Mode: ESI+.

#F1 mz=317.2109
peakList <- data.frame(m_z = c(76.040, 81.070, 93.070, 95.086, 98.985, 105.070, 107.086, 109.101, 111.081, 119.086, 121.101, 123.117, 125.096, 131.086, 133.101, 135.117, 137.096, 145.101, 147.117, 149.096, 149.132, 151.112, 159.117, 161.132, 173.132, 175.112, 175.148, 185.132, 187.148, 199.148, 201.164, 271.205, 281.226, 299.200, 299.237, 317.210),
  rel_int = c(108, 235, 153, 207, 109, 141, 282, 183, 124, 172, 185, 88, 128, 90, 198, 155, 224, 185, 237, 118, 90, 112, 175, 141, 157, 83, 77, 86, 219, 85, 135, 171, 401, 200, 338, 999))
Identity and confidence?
The ion is C20H29O3+. Likely class: Prenol lipids. This scan alone may not settle the call. RT 544 s.
Peaks: 81.070 C6H9+; 93.070 C7H9+; 95.086 C7H11+; 105.070 C8H9+; 107.086 C8H11+; 109.101 C8H13+; 111.081 C7H11O+; 119.086 C9H11+; 121.101 C9H13+; 123.117 C9H15+; 125.096 C8H13O+; 131.086 C10H11+; 133.101 C10H13+; 135.117 C10H15+; 137.096 C9H13O+; 145.101 C11H13+; 147.117 C11H15+; 149.096 C10H13O+; 149.132 C11H17+; 151.112 C10H15O+; 159.117 C12H15+; 161.132 C12H17+; 173.132 C13H17+; 175.112 C12H15O+; 175.148 C13H19+; 185.132 C14H17+; 187.148 C14H19+; 199.148 C15H19+; 201.164 C15H21+; 271.205 C19H27O+ (loss of CH2O2); 299.200 C20H27O2+ (loss of H2O); 317.210 precursor
Possible structures for C20H28O3 [M+H]+ (probability): 0.07 C=CC1(C)CC2CCC3C(C)(C(=O)O)CCCC3(C)C2=CC1=O; 0.05 C=C1C(=O)C23CCC4C(C)(C(=O)O)CCCC4(C)C2CCC1C3; 0.04 7-oxo-13-epi-pimara-8,15-dien-18-oic acid, C=CC1(C)CCC2=C(C1)C(=O)CC1C(C)(C(=O)O)CCCC21C; 0.04 CC(C)C1=CCC2C(=CCC3C(C)(C(=O)O)CCCC23C)C1=O; 0.80 not listed

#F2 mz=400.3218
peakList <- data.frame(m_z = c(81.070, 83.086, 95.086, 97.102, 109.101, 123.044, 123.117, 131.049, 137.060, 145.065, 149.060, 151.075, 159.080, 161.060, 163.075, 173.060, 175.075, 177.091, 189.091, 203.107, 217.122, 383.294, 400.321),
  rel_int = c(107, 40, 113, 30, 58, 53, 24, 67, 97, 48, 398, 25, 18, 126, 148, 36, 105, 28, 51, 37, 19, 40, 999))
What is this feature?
Formula candidates: C26H42NO2+ (score 0.88, explains 100%). If right, neutral C26H41NO2, [M+H]+. Assuming C26H42NO2+: main product ions: 383.294 C26H39O2+, 217.122 C14H17O2+, 203.107 C13H15O2+, 189.091 C12H13O2+, 177.091 C11H13O2+, 175.075 C11H11O2+, 173.060 C11H9O2+, 163.075 C10H11O2+, 161.060 C10H9O2+, 159.080 C11H11O+, 151.075 C9H11O2+, 149.060 C9H9O2+, 145.065 C10H9O+, 137.060 C8H9O2+, 131.049 C9H7O+, 123.117 C9H15+, 123.044 C7H7O2+, 109.101 C8H13+, 97.102 C7H13+, 95.086 C7H11+, 83.086 C6H11+, 81.070 C6H9+. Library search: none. RT 544 s.

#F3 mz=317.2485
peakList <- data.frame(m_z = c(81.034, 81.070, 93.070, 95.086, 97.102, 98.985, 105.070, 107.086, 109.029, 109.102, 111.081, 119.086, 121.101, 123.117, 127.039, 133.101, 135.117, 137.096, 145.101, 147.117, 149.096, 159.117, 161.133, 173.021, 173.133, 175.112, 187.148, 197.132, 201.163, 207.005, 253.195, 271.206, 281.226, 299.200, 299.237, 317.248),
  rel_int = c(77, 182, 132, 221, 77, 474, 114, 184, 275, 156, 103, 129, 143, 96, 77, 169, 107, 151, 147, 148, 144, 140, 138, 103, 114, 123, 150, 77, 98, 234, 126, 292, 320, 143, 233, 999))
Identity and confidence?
The ion is C21H33O2+. RT 546 s.
Peaks: 81.034 C5H5O+; 81.070 C6H9+; 93.070 C7H9+; 95.086 C7H11+; 97.102 C7H13+; 105.070 C8H9+; 107.086 C8H11+; 109.029 C6H5O2+; 109.102 C8H13+; 111.081 C7H11O+; 119.086 C9H11+; 121.101 C9H13+; 123.117 C9H15+; 133.101 C10H13+; 135.117 C10H15+; 137.096 C9H13O+; 145.101 C11H13+; 147.117 C11H15+; 149.096 C10H13O+; 159.117 C12H15+; 161.133 C12H17+; 173.133 C13H17+; 175.112 C12H15O+; 187.148 C14H19+; 201.163 C15H21+; 253.195 C19H25+ (loss of C2H8O2); 271.206 C19H27O+ (loss of C2H6O); 281.226 C21H29+ (loss of 2 H2O); 299.237 C21H31O+ (loss of H2O); 317.248 precursor
Possible structures for C21H32O2 [M+H]+ (probability): 0.12 CC(=O)C1=CCC2C3CCC4CC(O)CCC4(C)C3CCC12C; 0.03 C#CC1CC(O)CC2CCC3C4CCC(O)C4(C)CCC3C12C; 0.03 Aglawone, CC=C1C(=O)CC2C3CCC4CC(O)CCC4(C)C3CCC12C; 0.82 not listed

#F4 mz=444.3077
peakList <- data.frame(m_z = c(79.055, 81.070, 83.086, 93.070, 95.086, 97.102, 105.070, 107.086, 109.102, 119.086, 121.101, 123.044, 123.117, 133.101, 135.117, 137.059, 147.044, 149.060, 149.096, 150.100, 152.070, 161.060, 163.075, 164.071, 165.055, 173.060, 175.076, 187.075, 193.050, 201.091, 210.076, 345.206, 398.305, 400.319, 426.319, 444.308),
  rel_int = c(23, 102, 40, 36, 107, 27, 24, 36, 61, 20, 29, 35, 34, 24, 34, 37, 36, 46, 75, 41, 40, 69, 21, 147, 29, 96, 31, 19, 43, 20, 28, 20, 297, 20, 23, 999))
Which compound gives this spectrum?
Fragments with one fitting formula: 149.096 C10H13O+, 135.117 C10H15+, 133.101 C10H13+, 123.117 C9H15+, 123.044 C7H7O2+, 121.101 C9H13+, 119.086 C9H11+, 109.102 C8H13+, 107.086 C8H11+, 105.070 C8H9+, 97.102 C7H13+, 95.086 C7H11+, 93.070 C7H9+, 83.086 C6H11+, 81.070 C6H9+, 79.055 C6H7+. No formula scored well. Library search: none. RT 546 s.

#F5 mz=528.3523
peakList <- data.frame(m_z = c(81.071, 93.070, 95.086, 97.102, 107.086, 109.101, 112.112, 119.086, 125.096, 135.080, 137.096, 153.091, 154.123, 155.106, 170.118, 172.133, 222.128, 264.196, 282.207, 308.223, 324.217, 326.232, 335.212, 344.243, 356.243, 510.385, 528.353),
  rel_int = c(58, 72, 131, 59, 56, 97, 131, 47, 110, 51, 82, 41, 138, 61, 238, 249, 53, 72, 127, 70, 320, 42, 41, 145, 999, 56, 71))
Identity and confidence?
Formula candidates: C28H50NO8+ (score 0.73, explains 97%). Assuming C28H50NO8+: main product ions: 356.243 C19H34NO5+, 344.243 C18H34NO5+, 326.232 C18H32NO4+, 324.217 C18H30NO4+, 308.223 C18H30NO3+, 282.207 C16H28NO3+, 264.196 C16H26NO2+, 222.128 C16H16N+, 172.133 C9H18NO2+, 170.118 C9H16NO2+, 155.106 C9H15O2+, 154.123 C9H16NO+, 153.091 C9H13O2+, 137.096 C9H13O+, 135.080 C9H11O+, 125.096 C8H13O+, 119.086 C9H11+, 112.112 C7H14N+, 109.101 C8H13+, 107.086 C8H11+, 97.102 C7H13+, 95.086 C7H11+, 93.070 C7H9+, 81.071 C6H9+. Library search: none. RT 546 s.

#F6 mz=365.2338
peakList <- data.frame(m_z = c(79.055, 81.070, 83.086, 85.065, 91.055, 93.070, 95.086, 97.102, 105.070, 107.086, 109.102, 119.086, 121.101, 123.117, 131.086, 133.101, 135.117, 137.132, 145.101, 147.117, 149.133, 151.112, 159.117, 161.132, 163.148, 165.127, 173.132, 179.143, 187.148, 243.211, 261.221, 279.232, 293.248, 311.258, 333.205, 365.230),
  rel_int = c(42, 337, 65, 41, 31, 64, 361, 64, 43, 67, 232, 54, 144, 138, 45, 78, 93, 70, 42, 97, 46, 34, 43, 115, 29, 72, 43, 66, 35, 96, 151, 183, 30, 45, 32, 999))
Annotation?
Fragments with one fitting formula: 173.132 C13H17+, 163.148 C12H19+, 161.132 C12H17+, 159.117 C12H15+, 151.112 C10H15O+, 149.133 C11H17+, 147.117 C11H15+, 145.101 C11H13+, 137.132 C10H17+, 135.117 C10H15+, 133.101 C10H13+, 131.086 C10H11+, 123.117 C9H15+, 121.101 C9H13+, 119.086 C9H11+, 109.102 C8H13+, 107.086 C8H11+, 105.070 C8H9+, 97.102 C7H13+, 95.086 C7H11+, 93.070 C7H9+, 91.055 C7H7+, 85.065 C5H9O+, 83.086 C6H11+, 81.070 C6H9+, 79.055 C6H7+. Formula candidates: C21H33O5+ (score 0.47, explains 100%); C22H29N4O+ (score 0.19, explains 100%). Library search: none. RT 547 s.

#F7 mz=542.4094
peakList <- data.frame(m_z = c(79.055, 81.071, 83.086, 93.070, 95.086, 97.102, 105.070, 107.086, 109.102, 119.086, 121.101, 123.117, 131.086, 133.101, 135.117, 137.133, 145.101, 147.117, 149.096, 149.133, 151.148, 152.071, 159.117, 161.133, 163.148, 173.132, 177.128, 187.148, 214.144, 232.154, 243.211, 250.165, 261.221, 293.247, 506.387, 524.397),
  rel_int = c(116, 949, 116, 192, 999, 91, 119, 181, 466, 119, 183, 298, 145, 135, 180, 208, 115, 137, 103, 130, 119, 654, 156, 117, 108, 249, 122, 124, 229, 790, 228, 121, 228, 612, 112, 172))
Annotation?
Fragments with one fitting formula: 173.132 C13H17+, 163.148 C12H19+, 161.133 C12H17+, 159.117 C12H15+, 152.071 C8H10NO2+, 151.148 C11H19+, 149.133 C11H17+, 149.096 C10H13O+, 147.117 C11H15+, 145.101 C11H13+, 137.133 C10H17+, 135.117 C10H15+, 133.101 C10H13+, 131.086 C10H11+, 123.117 C9H15+, 121.101 C9H13+, 119.086 C9H11+, 109.102 C8H13+, 107.086 C8H11+, 105.070 C8H9+, 97.102 C7H13+, 95.086 C7H11+, 93.070 C7H9+, 83.086 C6H11+, 81.071 C6H9+, 79.055 C6H7+. No formula scored well. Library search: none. RT 547 s.

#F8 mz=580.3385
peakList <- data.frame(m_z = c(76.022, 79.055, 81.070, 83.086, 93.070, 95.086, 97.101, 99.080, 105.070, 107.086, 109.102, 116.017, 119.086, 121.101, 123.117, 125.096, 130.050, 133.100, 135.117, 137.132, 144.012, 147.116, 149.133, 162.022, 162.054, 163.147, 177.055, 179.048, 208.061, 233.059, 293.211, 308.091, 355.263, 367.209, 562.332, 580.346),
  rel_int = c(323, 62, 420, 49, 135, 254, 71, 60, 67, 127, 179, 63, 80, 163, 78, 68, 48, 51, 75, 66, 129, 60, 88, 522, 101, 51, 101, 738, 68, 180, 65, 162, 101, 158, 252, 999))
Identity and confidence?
Fragments with one fitting formula: 149.133 C11H17+, 137.132 C10H17+, 135.117 C10H15+, 130.050 C5H8NO3+, 123.117 C9H15+, 121.101 C9H13+, 119.086 C9H11+, 109.102 C8H13+, 107.086 C8H11+, 105.070 C8H9+, 99.080 C6H11O+, 97.101 C7H13+, 95.086 C7H11+, 93.070 C7H9+, 83.086 C6H11+, 81.070 C6H9+, 79.055 C6H7+. No formula scored well. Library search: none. RT 549 s.

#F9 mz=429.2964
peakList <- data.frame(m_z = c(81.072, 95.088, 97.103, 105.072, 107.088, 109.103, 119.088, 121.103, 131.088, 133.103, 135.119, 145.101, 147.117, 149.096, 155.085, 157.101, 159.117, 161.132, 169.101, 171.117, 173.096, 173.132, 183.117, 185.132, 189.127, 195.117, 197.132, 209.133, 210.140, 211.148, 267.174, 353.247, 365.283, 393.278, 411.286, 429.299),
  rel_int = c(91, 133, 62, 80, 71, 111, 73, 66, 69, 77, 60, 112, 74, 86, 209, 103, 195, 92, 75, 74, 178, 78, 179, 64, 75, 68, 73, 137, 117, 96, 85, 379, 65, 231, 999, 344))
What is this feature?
Neutral losses: H2O to 411.286. Fragments with one fitting formula: 173.132 C13H17+, 171.117 C13H15+, 169.101 C13H13+, 161.132 C12H17+, 159.117 C12H15+, 157.101 C12H13+, 155.085 C12H11+, 149.096 C10H13O+, 147.117 C11H15+, 145.101 C11H13+. Formula candidates: C25H42NaO4+ (score 0.43, explains 80%). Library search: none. RT 549 s.

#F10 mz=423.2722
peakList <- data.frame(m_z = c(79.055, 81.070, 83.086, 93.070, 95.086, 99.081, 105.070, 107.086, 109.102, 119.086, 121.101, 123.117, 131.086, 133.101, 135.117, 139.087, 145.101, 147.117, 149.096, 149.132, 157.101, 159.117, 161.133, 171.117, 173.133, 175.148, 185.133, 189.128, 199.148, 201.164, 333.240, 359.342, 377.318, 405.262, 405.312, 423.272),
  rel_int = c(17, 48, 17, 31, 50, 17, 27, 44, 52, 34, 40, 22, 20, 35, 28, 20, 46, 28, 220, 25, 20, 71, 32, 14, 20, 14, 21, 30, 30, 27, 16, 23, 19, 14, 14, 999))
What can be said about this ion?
Formula candidates: C24H39O6+ (score 0.79, explains 96%). Assuming C24H39O6+: peaks explained: 201.164 C15H21+, 199.148 C15H19+, 189.128 C13H17O+, 185.133 C14H17+, 175.148 C13H19+, 173.133 C13H17+, 171.117 C13H15+, 161.133 C12H17+, 159.117 C12H15+, 157.101 C12H13+, 149.132 C11H17+, 149.096 C10H13O+, 147.117 C11H15+, 145.101 C11H13+, 135.117 C10H15+, 133.101 C10H13+, 131.086 C10H11+, 123.117 C9H15+, 121.101 C9H13+, 119.086 C9H11+, 109.102 C8H13+, 107.086 C8H11+, 105.070 C8H9+, 99.081 C6H11O+, 95.086 C7H11+, 93.070 C7H9+, 83.086 C6H11+, 81.070 C6H9+, 79.055 C6H7+. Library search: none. RT 550 s.

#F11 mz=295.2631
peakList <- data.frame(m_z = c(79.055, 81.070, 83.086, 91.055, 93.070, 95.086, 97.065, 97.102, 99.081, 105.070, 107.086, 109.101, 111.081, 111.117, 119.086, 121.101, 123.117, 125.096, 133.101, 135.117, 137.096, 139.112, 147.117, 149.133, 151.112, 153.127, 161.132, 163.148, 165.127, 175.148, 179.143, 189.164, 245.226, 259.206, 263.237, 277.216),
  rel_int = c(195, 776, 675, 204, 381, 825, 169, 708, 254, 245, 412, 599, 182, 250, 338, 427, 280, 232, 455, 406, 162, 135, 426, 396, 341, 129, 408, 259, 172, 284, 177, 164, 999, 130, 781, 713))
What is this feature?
Tentatively the lipid FA 18:1;O methyl ester (C19H36O3, [M+H-H2O]+). RT 551 s.
Peaks: 79.055 C6H7+; 81.070 C6H9+; 83.086 C6H11+; 91.055 C7H7+; 93.070 C7H9+; 95.086 C7H11+; 97.065 C6H9O+; 97.102 C7H13+; 99.081 C6H11O+; 105.070 C8H9+; 107.086 C8H11+; 109.101 C8H13+; 111.081 C7H11O+; 111.117 C8H15+; 119.086 C9H11+; 121.101 C9H13+; 123.117 C9H15+; 125.096 C8H13O+; 133.101 C10H13+; 135.117 C10H15+; 137.096 C9H13O+; 139.112 C9H15O+; 147.117 C11H15+; 149.133 C11H17+; 151.112 C10H15O+; 153.127 C10H17O+; 161.132 C12H17+; 163.148 C12H19+; 165.127 C11H17O+; 179.143 C12H19O+; 245.226 C18H29+ (loss of CH6O2); 263.237 C18H31O+ (loss of CH4O)

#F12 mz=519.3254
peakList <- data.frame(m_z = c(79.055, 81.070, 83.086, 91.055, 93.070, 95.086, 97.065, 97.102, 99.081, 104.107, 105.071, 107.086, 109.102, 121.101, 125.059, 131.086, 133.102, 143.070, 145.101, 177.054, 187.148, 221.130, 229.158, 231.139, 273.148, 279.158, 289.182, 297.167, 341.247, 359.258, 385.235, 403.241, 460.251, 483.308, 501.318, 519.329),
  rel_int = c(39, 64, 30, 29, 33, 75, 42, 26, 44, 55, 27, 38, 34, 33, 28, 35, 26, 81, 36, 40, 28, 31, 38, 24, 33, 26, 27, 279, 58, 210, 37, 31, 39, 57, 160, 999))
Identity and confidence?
Neutral losses: C3H9N to 460.251. Fragments with one fitting formula: 145.101 C11H13+, 143.070 C7H11O3+, 133.102 C10H13+, 131.086 C10H11+, 121.101 C9H13+, 109.102 C8H13+, 107.086 C8H11+, 105.071 C8H9+, 104.107 C5H14NO+, 99.081 C6H11O+, 97.102 C7H13+, 97.065 C6H9O+, 95.086 C7H11+, 93.070 C7H9+, 83.086 C6H11+, 81.070 C6H9+, 79.055 C6H7+. Formula candidates: C25H47N2O9+ (score 0.27, explains 92%). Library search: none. RT 552 s.

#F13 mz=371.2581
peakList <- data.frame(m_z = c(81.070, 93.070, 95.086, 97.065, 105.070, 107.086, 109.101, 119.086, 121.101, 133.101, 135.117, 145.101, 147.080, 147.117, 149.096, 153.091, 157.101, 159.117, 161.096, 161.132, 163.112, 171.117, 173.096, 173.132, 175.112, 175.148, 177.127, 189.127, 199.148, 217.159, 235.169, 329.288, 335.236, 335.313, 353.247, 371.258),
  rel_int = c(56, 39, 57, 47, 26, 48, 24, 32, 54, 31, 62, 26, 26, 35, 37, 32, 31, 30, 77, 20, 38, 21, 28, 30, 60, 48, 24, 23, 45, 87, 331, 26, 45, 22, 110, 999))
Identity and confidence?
[M+H]+ of C24H34O3, probably 3-oxochola-4,6-dien-24-oate, CC(CCC(=O)O)C1CCC2C3C=CC4=CC(=O)CCC4(C)C3CCC12C. Likely class: Steroids and steroid derivatives. RT 554 s.
Peaks: 81.070 C6H9+; 93.070 C7H9+; 95.086 C7H11+; 97.065 C6H9O+; 105.070 C8H9+; 107.086 C8H11+; 109.101 C8H13+; 119.086 C9H11+; 121.101 C9H13+; 133.101 C10H13+; 135.117 C10H15+; 145.101 C11H13+; 147.080 C10H11O+; 147.117 C11H15+; 149.096 C10H13O+; 153.091 C9H13O2+; 157.101 C12H13+; 159.117 C12H15+; 161.096 C11H13O+; 161.132 C12H17+; 163.112 C11H15O+; 171.117 C13H15+; 173.096 C12H13O+; 173.132 C13H17+; 175.112 C12H15O+; 175.148 C13H19+; 177.127 C12H17O+; 189.127 C13H17O+; 199.148 C15H19+; 217.159 C15H21O+; 235.169 C15H23O2+; 335.236 C24H31O+ (loss of 2 H2O); 353.247 C24H33O2+ (loss of H2O); 371.258 precursor
Possible structures for C24H34O3 [M+H]+ (probability): 0.86 3-oxochola-4,6-dien-24-oate, CC(CCC(=O)O)C1CCC2C3C=CC4=CC(=O)CCC4(C)C3CCC12C; 0.03 C=CCC1CC2=CC(=O)CCC2(C)C2CCC3(C)C(CC(=O)O)CCC3C12; 0.11 not listed

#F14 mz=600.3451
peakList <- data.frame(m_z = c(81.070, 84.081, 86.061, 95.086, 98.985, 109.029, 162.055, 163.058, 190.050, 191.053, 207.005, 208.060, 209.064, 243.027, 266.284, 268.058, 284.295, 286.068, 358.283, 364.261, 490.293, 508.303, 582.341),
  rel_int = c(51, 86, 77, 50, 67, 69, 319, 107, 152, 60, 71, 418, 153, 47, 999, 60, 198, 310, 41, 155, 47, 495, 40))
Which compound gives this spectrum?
Fragments with one fitting formula: 109.029 C6H5O2+, 95.086 C7H11+, 86.061 C4H8NO+, 84.081 C5H10N+, 81.070 C6H9+. No formula scored well. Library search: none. RT 554 s.

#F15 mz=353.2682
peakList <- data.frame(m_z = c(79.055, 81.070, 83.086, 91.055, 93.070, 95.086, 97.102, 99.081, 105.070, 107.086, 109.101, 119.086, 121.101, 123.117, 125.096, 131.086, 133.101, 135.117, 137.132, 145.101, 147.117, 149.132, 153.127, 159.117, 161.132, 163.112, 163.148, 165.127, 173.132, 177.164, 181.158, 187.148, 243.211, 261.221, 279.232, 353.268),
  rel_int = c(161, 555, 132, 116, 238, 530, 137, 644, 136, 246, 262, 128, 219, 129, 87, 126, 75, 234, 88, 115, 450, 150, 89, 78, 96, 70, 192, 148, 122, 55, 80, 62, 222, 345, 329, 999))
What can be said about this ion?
C21H37O4+; most likely C21H38O5 as [M+H-H2O]+. No structure assigned. RT 555 s.
Peaks: 79.055 C6H7+; 81.070 C6H9+; 83.086 C6H11+; 91.055 C7H7+; 93.070 C7H9+; 95.086 C7H11+; 97.102 C7H13+; 99.081 C6H11O+; 105.070 C8H9+; 107.086 C8H11+; 109.101 C8H13+; 119.086 C9H11+; 121.101 C9H13+; 123.117 C9H15+; 125.096 C8H13O+; 131.086 C10H11+; 133.101 C10H13+; 135.117 C10H15+; 137.132 C10H17+; 145.101 C11H13+; 147.117 C11H15+; 149.132 C11H17+; 153.127 C10H17O+; 159.117 C12H15+; 161.132 C12H17+; 163.112 C11H15O+; 163.148 C12H19+; 165.127 C11H17O+; 173.132 C13H17+; 177.164 C13H21+; 181.158 C12H21O+; 187.148 C14H19+; 243.211 C18H27+; 261.221 C18H29O+ (loss of C3H8O3); 279.232 C18H31O2+ (loss of C3H6O2); 353.268 precursor

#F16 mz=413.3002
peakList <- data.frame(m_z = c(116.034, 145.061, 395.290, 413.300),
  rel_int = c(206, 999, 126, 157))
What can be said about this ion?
Ion formula probably C20H46O6P+. May be an in-source fragment. Some main peaks are unassigned, so the spectrum may be mixed. RT 557 s.

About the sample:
Organism or sample type: Mus musculus
MS platform: Q Exactive
Study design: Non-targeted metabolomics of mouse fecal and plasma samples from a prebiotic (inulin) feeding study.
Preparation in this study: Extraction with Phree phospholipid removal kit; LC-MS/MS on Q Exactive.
Extract: Phree phospholipid removal kit
Treatment: inulin prebiotic
Material: feces
Project: Plasma and Fecal Samples
Keywords: metabolomics, plasma
